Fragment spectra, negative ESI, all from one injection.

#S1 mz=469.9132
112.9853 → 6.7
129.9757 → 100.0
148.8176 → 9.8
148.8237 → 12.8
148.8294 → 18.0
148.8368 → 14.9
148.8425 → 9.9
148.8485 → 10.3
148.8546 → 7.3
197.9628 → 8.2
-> Likely inorganic or metal-containing ion. Eluted at 962 s. Collision energy 30.

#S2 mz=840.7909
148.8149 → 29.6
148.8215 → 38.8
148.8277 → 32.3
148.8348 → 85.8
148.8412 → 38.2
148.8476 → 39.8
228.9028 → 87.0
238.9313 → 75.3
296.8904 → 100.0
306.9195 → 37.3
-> Probably not a sample metabolite as such: salt cluster ion, C11H11O22Cl2Na12-. Eluted at 969 s. Collision energy 30.

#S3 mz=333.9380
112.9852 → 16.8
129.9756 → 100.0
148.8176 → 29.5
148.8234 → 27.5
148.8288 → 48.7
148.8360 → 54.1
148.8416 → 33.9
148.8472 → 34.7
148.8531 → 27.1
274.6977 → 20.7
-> Likely inorganic or metal-containing ion. Eluted at 940 s. Collision energy 30.

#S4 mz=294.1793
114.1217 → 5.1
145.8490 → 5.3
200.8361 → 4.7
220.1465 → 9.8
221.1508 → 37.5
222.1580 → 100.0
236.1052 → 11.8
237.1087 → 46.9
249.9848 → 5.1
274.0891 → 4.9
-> Ion formula C17H25O4-; adduct and structure open. What was isolated is the M+1 isotope of that ion. Eluted at 935 s. Collision energy 30.

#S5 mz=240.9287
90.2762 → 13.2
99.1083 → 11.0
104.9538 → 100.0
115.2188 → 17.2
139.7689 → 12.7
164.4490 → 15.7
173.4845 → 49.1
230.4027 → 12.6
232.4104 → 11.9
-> Likely inorganic or metal-containing ion. A better scan would help confirm this. Eluted at 937 s. Collision energy 30.

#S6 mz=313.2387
75.0086 → 48.0 <C2H3O3->
129.0920 → 17.5 <C7H13O2->
171.1026 → 16.4 <C9H15O3->
183.1389 → 34.2 <C11H19O2->
195.1384 → 15.6 <C12H19O2->
201.1131 → 51.3 <C10H17O4->
233.0478 → 11.7
255.2332 → 28.2 <C16H31O2- (C2H2O2 lost)>
295.2271 → 17.8 <C18H31O3- (H2O lost)>
313.2386 → 100.0 <C18H33O4- precursor>
-> Probably FA 18:1;O2, C18H34O4, as [M-H]-. Eluted at 971 s. Collision energy 30.

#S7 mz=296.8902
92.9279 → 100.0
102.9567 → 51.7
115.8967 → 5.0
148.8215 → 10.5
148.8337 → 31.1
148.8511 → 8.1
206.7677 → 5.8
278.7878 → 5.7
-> Likely inorganic or metal-containing ion. The spectrum may be mixed. Eluted at 942 s. Collision energy 30.

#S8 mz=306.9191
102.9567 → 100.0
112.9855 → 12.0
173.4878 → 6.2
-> Probably not a sample metabolite as such: salt cluster ion, C4H4O8ClNa4-. A better scan would help confirm this. Eluted at 944 s. Collision energy 30.

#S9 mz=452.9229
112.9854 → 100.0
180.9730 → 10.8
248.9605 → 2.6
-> Probably not a sample metabolite as such: salt cluster ion, C7H7O14Na6-. Eluted at 945 s. Collision energy 30.

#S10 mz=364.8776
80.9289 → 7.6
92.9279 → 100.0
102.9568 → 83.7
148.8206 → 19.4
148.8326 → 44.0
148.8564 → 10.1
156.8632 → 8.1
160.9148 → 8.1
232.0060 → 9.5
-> Likely inorganic or metal-containing ion. Eluted at 936 s. Collision energy 30.

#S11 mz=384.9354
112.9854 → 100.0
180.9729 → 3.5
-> Probably not a sample metabolite as such: salt cluster ion, C6O6F9Na2-. Eluted at 947 s. Collision energy 30.

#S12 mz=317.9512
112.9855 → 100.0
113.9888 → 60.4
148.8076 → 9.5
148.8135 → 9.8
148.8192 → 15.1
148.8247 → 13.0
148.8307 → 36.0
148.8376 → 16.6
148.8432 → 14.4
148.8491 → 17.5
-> Likely inorganic or metal-containing ion. Eluted at 947 s. Collision energy 30.

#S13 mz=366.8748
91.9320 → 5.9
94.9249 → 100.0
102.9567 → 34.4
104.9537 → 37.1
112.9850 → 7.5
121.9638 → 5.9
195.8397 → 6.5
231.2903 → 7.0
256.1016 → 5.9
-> Likely inorganic or metal-containing ion. Eluted at 948 s. Collision energy 30.

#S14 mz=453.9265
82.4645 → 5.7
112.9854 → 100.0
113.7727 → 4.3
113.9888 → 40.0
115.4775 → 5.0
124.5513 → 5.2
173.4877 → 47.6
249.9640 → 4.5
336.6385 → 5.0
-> Likely inorganic or metal-containing ion. Eluted at 967 s. Collision energy 30.

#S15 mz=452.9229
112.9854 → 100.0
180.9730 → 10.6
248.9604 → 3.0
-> Probably not a sample metabolite as such: salt cluster ion, C7H7O14Na6-. Eluted at 939 s. Collision energy 30.

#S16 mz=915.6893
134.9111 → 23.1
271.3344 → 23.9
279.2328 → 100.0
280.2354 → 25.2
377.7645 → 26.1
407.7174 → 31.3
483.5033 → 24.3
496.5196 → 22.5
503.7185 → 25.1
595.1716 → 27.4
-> Ion formula C51H97NO10P-; adduct and structure open. What was isolated is the M+1 isotope of that ion. Eluted at 940 s. Collision energy 30.

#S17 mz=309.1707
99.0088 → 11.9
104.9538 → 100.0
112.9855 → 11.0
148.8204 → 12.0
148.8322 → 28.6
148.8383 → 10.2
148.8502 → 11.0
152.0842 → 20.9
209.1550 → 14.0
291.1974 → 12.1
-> Tentative composition C17H25O5-. The call may need more than this one scan. Much of the strong signal is not assigned to this ion. The spectrum may be mixed. Eluted at 941 s. Collision energy 30.

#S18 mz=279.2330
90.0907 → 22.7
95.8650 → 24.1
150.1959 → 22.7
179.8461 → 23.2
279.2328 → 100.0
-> Tentative composition C18H31O2-. May be an in-source fragment. Eluted at 947 s. Collision energy 30.

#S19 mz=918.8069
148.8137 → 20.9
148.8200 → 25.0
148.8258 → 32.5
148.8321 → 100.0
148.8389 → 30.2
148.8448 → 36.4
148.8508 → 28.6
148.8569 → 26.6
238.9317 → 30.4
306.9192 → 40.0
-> Probably not a sample metabolite as such: salt cluster ion, C13H13O26ClNa13-. A better scan would help confirm this. Eluted at 957 s. Collision energy 30.

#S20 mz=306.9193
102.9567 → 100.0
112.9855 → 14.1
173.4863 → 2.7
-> Probably not a sample metabolite as such: salt cluster ion, C4H4O8ClNa4-. Eluted at 960 s. Collision energy 30.

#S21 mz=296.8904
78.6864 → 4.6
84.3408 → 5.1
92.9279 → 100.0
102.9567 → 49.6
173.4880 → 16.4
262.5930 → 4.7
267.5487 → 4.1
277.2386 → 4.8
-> Probably not a sample metabolite as such: salt cluster ion, C3H3O6Cl2Na4-. A better scan would help confirm this. The spectrum may be mixed. Eluted at 956 s. Collision energy 30.

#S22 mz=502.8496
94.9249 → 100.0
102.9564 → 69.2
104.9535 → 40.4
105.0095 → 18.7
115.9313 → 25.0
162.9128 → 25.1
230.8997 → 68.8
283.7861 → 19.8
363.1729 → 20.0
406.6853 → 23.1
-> Likely inorganic or metal-containing ion. Eluted at 945 s. Collision energy 30.

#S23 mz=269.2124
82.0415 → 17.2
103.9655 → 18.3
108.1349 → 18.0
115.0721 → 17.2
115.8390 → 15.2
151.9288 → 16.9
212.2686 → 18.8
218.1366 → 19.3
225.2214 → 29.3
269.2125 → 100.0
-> Tentative composition C16H29O3-. Eluted at 959 s. Collision energy 30.

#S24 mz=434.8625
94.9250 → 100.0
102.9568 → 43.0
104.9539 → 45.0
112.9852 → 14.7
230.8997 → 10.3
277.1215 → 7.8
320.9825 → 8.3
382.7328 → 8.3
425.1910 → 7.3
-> Likely inorganic or metal-containing ion. Eluted at 957 s. Collision energy 30.

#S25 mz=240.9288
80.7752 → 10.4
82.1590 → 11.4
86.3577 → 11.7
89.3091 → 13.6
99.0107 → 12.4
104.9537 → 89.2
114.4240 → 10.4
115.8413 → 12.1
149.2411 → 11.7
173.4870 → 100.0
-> Likely inorganic or metal-containing ion. A better scan would help confirm this. Eluted at 959 s. Collision energy 30.

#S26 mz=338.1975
90.8830 → 17.6
125.8874 → 22.5
166.1114 → 18.8
221.1547 → 71.1 <C14H21O2->
235.1215 → 100.0 <C13H17NO3-•>
236.2691 → 19.0
298.7485 → 21.1
312.2459 → 22.4
-> Tentative composition C18H28NO5-. Eluted at 965 s. Collision energy 30.

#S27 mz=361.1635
89.0241 → 14.5 <C3H5O3->
157.0112 → 8.3 <C4H6NaO5->
211.1464 → 7.0
220.1468 → 20.1 <C14H20O2-•>
221.1545 → 84.4 <C14H21O2->
236.1053 → 100.0 <C13H16O4-•>
241.1014 → 8.3
248.7611 → 7.6
291.1858 → 6.9
-> Tentatively CC(C)(C)C1=CC(O)(CCC(=O)O)C=C(C(C)(C)C)C1=O (C17H26O4, [M-H+HCOONa]-). Another ion of the same compound would help confirm this. Eluted at 957 s. Collision energy 30.

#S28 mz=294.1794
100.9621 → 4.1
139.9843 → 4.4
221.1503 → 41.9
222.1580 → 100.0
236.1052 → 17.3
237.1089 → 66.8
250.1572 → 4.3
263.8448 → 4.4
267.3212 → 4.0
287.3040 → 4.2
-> Ion formula C17H25O4-; adduct and structure open. What was isolated is the M+1 isotope of that ion. Eluted at 962 s. Collision energy 30.

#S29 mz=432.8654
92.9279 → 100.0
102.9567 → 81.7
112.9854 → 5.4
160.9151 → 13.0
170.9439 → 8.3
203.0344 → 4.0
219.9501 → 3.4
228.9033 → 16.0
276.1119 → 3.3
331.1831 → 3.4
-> Likely inorganic or metal-containing ion. Eluted at 970 s. Collision energy 30.

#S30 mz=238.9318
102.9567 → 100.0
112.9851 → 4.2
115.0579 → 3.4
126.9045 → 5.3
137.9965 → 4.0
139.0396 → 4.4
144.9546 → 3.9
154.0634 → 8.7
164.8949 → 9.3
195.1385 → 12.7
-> Likely inorganic or metal-containing ion. A better scan would help confirm this. Eluted at 972 s. Collision energy 30.

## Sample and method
Source: Helicoverpa armigera
Instrument: Thermo Fusion Tribrid Orbitrap
Time: mid response (12-24 h)
Material: whole larvae
Treatment: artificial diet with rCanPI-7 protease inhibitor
Method: negative mode
Medium: artificial diet
Run details: sample source: Mid
Dataset: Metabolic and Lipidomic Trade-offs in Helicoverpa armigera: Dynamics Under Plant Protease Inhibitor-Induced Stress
